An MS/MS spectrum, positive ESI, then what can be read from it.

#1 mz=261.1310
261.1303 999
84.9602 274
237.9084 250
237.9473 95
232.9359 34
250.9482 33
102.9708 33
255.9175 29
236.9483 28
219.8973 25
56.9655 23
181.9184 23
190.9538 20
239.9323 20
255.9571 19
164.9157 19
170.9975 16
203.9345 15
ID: Likely inorganic or metal-containing ion. Eluted at 0.3 min.

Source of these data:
Instrument: Q Exactive Plus
Method: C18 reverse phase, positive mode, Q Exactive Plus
State: OK
Extract: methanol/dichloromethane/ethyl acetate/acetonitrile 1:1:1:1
Material: backyard soil
Setting: city: Binger
Project: Universtiy of Oklahoma USA soils 2019
Keywords: soil, citizen science
